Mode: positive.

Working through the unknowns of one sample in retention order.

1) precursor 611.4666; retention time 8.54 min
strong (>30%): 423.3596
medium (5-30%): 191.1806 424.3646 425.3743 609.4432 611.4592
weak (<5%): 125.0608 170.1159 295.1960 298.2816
Tentative composition C39H63O5+. This scan alone may not settle the call.

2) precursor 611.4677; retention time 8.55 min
strong (>30%): 423.3616 [C30H47O+] 424.3630
medium (5-30%): 115.1069 285.2174 286.2692 369.3047 405.3525 [C30H45+] 425.3730 608.3808 609.4227
C39H63O5+; most likely C39H62O5 as [M+H]+. No structure assigned. Class: Prenol lipids. This scan alone may not settle the call. (p = 0.81)

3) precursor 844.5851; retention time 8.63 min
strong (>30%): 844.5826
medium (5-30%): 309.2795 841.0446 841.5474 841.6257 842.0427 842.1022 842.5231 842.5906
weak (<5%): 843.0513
Tentative composition C47H84NNaO8P+. This ion alone may not settle the call.

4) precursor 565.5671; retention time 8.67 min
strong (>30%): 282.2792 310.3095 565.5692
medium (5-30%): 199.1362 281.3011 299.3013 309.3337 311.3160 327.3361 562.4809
C36H73N2O2+; most likely C36H72N2O2 as [M+H]+. No structure assigned.

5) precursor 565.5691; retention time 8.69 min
strong (>30%): 282.2784 [C18H36NO+] 310.3109 [C20H40NO+] 565.5667 [C36H73N2O2+ precursor]
medium (5-30%): 215.1357 281.2957 [C18H37N2+] 283.2829 299.3092 311.3134 327.3374 [C20H43N2O+] 563.3725
[M+H]+ of C36H72N2O2; a weak lead is N-[2-(hexadecanoylamino)ethyl]octadecanamide, CCCCCCCCCCCCCCCCCC(=O)NCCNC(=O)CCCCCCCCCCCCCCC or something close to it. This scan alone may not settle the call. (p = 0.61).
Ranked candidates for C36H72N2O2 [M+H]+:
  N-[2-(hexadecanoylamino)ethyl]octadecanamide, CCCCCCCCCCCCCCCCCC(=O)NCCNC(=O)CCCCCCCCCCCCCCC, p=0.61
  not listed, p=0.39

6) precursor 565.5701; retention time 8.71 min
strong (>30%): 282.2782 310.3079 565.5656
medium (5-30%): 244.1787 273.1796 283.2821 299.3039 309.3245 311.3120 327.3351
No formula scored well. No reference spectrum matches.

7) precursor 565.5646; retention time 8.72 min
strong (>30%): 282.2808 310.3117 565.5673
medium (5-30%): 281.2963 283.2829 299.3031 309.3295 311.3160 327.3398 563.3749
Ion formula C36H73N2O2+; adduct and structure open. This scan alone may not settle the call.

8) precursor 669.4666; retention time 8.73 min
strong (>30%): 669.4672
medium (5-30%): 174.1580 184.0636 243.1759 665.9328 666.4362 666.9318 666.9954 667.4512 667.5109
No formula scored well. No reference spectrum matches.

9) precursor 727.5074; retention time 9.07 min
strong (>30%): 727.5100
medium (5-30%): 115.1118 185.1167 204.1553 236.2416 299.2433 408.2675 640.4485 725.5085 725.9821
By mass alone: 115.1118 C7H15O+. No formula scored well. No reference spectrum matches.

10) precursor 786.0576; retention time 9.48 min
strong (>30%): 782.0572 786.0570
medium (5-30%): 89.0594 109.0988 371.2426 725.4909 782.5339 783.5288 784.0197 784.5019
By mass alone: 89.0594 C4H9O2+. Possible markers: 89.0594 (polyethylene glycol unit). No formula scored well. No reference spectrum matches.

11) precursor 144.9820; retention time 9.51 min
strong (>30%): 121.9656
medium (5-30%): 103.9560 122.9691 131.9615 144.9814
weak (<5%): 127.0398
Tentative composition C2H7ClO3P+. This scan alone may not settle the call. Much of the strong signal is not assigned to this ion.

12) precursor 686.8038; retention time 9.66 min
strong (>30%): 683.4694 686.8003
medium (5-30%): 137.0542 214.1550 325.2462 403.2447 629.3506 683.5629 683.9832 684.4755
No formula scored well. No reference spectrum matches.

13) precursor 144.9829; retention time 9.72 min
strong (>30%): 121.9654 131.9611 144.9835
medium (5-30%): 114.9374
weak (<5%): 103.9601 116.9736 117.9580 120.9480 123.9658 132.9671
Reads as inorganic or metal-containing ion. (p = 0.80)

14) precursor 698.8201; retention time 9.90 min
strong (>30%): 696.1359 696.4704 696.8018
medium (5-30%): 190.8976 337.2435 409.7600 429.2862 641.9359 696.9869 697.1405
No formula scored well. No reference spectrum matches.

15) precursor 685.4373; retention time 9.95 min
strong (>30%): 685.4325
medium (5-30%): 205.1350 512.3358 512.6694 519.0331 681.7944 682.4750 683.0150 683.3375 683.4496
Tentative composition C42H63NaO4P+. This ion alone may not settle the call.

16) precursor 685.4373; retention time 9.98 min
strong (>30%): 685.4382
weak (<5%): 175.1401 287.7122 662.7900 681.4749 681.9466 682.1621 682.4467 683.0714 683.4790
Ion formula C42H63NaO4P+; adduct and structure open. This ion alone may not settle the call.

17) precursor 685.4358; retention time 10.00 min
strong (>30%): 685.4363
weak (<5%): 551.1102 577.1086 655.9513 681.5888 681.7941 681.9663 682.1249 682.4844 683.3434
Ion formula C42H63NaO4P+; adduct and structure open. This ion alone may not settle the call.

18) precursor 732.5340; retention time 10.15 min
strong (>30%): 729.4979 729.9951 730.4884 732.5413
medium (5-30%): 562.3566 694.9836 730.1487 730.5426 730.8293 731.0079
No formula scored well. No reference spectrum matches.

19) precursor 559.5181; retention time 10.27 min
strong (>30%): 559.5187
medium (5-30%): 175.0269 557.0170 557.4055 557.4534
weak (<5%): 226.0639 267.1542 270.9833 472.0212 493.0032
Tentative composition C34H68N2NaO2+. This ion alone may not settle the call.

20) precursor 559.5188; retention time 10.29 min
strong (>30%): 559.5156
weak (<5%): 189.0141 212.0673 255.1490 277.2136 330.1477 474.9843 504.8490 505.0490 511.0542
Tentative composition C34H68N2NaO2+. This ion alone may not settle the call.

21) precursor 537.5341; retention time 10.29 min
strong (>30%): 282.2803 [C18H36NO+] 537.5358 [C34H69N2O2+ precursor]
medium (5-30%): 208.9079 281.2956 [C18H37N2+] 299.3064 [C18H39N2O+] 310.3169 473.9893 493.3654 512.3518 535.3543
C34H69N2O2+; most likely C34H68N2O2 as [M+H]+. No structure assigned. Class: Fatty Acyls. (p = 0.75).
Ranked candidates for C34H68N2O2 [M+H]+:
  N-[2-(hexadecanoylamino)ethyl]hexadecanamide, CCCCCCCCCCCCCCCC(=O)NCCNC(=O)CCCCCCCCCCCCCCC, p=0.38
  2-hexyl-N-[2-(2-hexyldecanoylamino)ethyl]decanamide, CCCCCCCCC(CCCCCC)C(=O)NCCNC(=O)C(CCCCCC)CCCCCCCC, p=0.08
  not listed, p=0.54

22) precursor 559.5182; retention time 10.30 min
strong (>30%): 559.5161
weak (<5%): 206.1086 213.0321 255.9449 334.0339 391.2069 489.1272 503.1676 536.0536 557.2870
Tentative composition C34H68N2NaO2+. This ion alone may not settle the call.

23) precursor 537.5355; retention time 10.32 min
strong (>30%): 282.2779 [C18H36NO+] 537.5365 [C34H69N2O2+ precursor]
medium (5-30%): 281.2943 [C18H37N2+] 283.2814 283.3105 [C18H39N2+] 284.3333 299.3069 [C18H39N2O+] 466.9257
weak (<5%): 280.8405 381.8123
[M+H]+ of C34H68N2O2; a weak lead is N-[2-(hexadecanoylamino)ethyl]hexadecanamide, CCCCCCCCCCCCCCCC(=O)NCCNC(=O)CCCCCCCCCCCCCCC or something close to it. Class: Fatty Acyls. (p = 0.66).
Ranked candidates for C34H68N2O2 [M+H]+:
  N-[2-(hexadecanoylamino)ethyl]hexadecanamide, CCCCCCCCCCCCCCCC(=O)NCCNC(=O)CCCCCCCCCCCCCCC, p=0.66
  not listed, p=0.34

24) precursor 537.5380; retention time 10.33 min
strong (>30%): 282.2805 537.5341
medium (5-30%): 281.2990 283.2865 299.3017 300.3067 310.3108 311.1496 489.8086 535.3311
Tentative composition C34H69N2O2+. This scan alone may not settle the call.
